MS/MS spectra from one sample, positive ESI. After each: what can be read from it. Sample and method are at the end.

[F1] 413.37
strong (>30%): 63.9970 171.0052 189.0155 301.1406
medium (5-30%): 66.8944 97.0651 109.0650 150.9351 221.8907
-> Small ions: 109.0650 C7H9O+, 97.0651 C6H9O+. No formula scored well. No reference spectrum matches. Eluted at 8.3 min.

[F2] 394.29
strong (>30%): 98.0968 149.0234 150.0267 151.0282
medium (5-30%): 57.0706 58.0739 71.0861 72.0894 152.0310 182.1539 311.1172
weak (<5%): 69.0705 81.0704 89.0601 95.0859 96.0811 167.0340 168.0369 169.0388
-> Small ions: 98.0968 C6H12N+, 71.0861 C5H11+, 57.0706 C4H9+. No formula scored well. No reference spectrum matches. Eluted at 8.3 min.

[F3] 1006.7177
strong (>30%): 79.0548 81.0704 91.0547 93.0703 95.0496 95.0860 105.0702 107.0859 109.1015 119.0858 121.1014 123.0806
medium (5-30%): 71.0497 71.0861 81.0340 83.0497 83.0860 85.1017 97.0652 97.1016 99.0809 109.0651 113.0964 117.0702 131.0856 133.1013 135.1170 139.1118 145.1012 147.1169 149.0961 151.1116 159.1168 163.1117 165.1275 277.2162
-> Small ions: 159.1168 C12H15+, 147.1169 C11H15+, 145.1012 C11H13+, 135.1170 C10H15+, 133.1013 C10H13+, 131.0856 C10H11+, 123.0806 C8H11O+, 121.1014 C9H13+, 119.0858 C9H11+, 117.0702 C9H9+, 113.0964 C7H13O+, 109.1015 C8H13+, 109.0651 C7H9O+, 107.0859 C8H11+, 105.0702 C8H9+, 99.0809 C6H11O+, 97.1016 C7H13+, 97.0652 C6H9O+, 95.0860 C7H11+, 95.0496 C6H7O+, 93.0703 C7H9+, 91.0547 C7H7+, 85.1017 C6H13+, 83.0860 C6H11+, 83.0497 C5H7O+, 81.0704 C6H9+, 81.0340 C5H5O+, 79.0548 C6H7+, 71.0861 C5H11+, 71.0497 C4H7O+. Possible markers: 91.0547 (benzyl or tropylium). No formula scored well. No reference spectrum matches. Eluted at 8.3 min.

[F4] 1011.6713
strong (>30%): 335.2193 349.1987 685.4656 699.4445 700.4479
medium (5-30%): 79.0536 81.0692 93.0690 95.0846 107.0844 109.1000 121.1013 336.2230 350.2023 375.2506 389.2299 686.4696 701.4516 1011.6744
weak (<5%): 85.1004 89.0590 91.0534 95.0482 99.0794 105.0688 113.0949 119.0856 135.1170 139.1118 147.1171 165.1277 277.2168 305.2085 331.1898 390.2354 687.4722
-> Small ions: 121.1013 C9H13+, 81.0692 C6H9+, 79.0536 C6H7+. No formula scored well. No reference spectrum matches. Eluted at 8.3 min.

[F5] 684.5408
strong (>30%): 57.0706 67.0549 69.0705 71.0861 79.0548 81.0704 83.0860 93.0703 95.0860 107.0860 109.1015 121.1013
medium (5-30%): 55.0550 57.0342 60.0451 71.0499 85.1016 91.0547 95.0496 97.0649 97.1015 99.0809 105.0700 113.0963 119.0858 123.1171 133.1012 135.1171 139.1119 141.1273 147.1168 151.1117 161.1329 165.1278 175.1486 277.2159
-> Small ions: 165.1278 C11H17O+, 161.1329 C12H17+, 147.1168 C11H15+, 139.1119 C9H15O+, 135.1171 C10H15+, 133.1012 C10H13+, 123.1171 C9H15+, 121.1013 C9H13+, 119.0858 C9H11+, 113.0963 C7H13O+, 109.1015 C8H13+, 107.0860 C8H11+, 105.0700 C8H9+, 99.0809 C6H11O+, 97.1015 C7H13+, 97.0649 C6H9O+, 95.0860 C7H11+, 95.0496 C6H7O+, 93.0703 C7H9+, 91.0547 C7H7+, 85.1016 C6H13+, 83.0860 C6H11+, 81.0704 C6H9+, 79.0548 C6H7+, 71.0861 C5H11+, 71.0499 C4H7O+, 69.0705 C5H9+, 67.0549 C5H7+, 60.0451 C2H6NO+, 57.0706 C4H9+, 57.0342 C3H5O+, 55.0550 C4H7+. Possible markers: 91.0547 (benzyl or tropylium). No formula scored well. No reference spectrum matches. Eluted at 8.4 min.

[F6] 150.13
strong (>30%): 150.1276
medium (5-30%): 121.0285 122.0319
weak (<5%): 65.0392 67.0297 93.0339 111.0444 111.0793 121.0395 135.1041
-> Small ions: 65.0392 C5H5+. No formula scored well. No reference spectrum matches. Eluted at 8.4 min.

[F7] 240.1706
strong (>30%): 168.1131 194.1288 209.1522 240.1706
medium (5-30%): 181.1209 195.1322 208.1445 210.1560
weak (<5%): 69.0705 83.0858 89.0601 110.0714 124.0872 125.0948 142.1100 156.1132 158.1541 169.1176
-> Small ions: 168.1131 C8H14N3O+. No formula scored well. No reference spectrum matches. Eluted at 8.4 min.

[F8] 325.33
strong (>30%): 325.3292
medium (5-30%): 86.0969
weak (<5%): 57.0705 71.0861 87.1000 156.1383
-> Small ions: 86.0969 C5H12N+, 57.0705 C4H9+. Possible markers: 86.0969 (leucine or isoleucine immonium). No formula scored well. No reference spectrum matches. Eluted at 8.4 min.

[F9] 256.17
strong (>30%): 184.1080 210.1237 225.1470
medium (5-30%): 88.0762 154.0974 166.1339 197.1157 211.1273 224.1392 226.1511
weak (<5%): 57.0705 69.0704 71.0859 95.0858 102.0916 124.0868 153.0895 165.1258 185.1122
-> No formula scored well. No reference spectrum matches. Eluted at 8.4 min.

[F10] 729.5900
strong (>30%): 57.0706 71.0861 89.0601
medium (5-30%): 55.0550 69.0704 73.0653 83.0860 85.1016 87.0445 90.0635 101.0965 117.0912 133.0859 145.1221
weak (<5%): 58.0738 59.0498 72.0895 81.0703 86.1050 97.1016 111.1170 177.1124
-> Tentatively CCCCCCCCCCCCCCCCCCOCCOCCOCCOCCOCCOCCOCCOCCOCCOCCO or a related isomer (C38H78O11, [M+NH4]+). The selected precursor is its M+1 isotope peak. Eluted at 8.4 min.

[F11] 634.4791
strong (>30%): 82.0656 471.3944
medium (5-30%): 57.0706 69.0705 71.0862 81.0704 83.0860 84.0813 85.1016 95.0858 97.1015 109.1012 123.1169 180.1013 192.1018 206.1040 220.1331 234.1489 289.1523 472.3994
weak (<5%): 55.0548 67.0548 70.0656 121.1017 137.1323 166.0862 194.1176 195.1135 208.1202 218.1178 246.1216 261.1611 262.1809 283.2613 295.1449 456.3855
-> Small ions: 123.1169 C9H15+, 109.1012 C8H13+, 97.1015 C7H13+, 95.0858 C7H11+, 85.1016 C6H13+, 84.0813 C5H10N+, 83.0860 C6H11+, 82.0656 C5H8N+, 81.0704 C6H9+, 71.0862 C5H11+, 69.0705 C5H9+, 57.0706 C4H9+. No formula scored well. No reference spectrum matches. Eluted at 8.4 min.

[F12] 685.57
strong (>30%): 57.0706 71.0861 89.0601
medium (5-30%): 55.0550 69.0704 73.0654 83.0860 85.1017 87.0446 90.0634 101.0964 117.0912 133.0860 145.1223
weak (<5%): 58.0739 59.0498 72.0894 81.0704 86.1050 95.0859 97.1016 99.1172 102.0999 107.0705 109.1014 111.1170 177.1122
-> Small ions: 133.0860 C6H13O3+, 117.0912 C6H13O2+, 101.0964 C6H13O+, 89.0601 C4H9O2+, 87.0446 C4H7O2+, 85.1017 C6H13+, 83.0860 C6H11+, 73.0654 C4H9O+, 71.0861 C5H11+, 69.0704 C5H9+, 57.0706 C4H9+, 55.0550 C4H7+. Possible markers: 89.0601 (polyethylene glycol unit). No formula scored well. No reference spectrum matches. Eluted at 8.4 min.

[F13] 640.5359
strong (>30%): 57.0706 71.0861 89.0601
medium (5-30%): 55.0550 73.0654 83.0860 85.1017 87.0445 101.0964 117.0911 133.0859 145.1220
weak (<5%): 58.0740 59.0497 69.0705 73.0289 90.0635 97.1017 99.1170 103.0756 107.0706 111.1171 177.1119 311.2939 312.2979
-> Small ions: 117.0911 C6H13O2+, 101.0964 C6H13O+, 89.0601 C4H9O2+, 87.0445 C4H7O2+, 85.1017 C6H13+, 83.0860 C6H11+, 73.0654 C4H9O+, 71.0861 C5H11+, 57.0706 C4H9+, 55.0550 C4H7+. Possible markers: 89.0601 (polyethylene glycol unit). No formula scored well. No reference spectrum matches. Eluted at 8.5 min.

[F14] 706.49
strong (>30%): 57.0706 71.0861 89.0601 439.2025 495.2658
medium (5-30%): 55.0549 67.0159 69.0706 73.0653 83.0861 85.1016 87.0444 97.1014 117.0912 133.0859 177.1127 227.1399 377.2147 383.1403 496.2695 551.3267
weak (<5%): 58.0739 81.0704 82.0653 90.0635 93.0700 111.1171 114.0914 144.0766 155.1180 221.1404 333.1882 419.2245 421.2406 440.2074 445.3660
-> Small ions: 117.0912 C6H13O2+, 97.1014 C7H13+, 89.0601 C4H9O2+, 87.0444 C4H7O2+, 85.1016 C6H13+, 83.0861 C6H11+, 73.0653 C4H9O+, 71.0861 C5H11+, 69.0706 C5H9+, 57.0706 C4H9+, 55.0549 C4H7+. Possible markers: 89.0601 (polyethylene glycol unit). No formula scored well. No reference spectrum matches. Eluted at 8.5 min.

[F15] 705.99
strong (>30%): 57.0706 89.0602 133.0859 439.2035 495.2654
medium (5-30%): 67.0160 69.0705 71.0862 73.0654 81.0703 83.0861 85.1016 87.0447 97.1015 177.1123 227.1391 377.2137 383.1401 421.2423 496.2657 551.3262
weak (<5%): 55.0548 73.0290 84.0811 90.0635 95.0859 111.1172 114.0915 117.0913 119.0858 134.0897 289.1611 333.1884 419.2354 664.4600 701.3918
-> Small ions: 97.1015 C7H13+, 89.0602 C4H9O2+, 87.0447 C4H7O2+, 85.1016 C6H13+, 83.0861 C6H11+, 81.0703 C6H9+, 73.0654 C4H9O+, 71.0862 C5H11+, 69.0705 C5H9+, 57.0706 C4H9+. Possible markers: 89.0602 (polyethylene glycol unit). No formula scored well. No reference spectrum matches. Eluted at 8.5 min.

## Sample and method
Source: Euphorbiaceae
Acquired on: Q-Exactive Plus
Preparation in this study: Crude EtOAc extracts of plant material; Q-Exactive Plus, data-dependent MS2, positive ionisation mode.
Extract: ethyl acetate
Setting: New Caledonia
Material: plant crude extract
Method: Q-Exactive Plus, ddMS2, positive mode
Title: New Caledonian Euphorbiaceae part1
Tags: euphorbiaceae, new-caledonia
Accession: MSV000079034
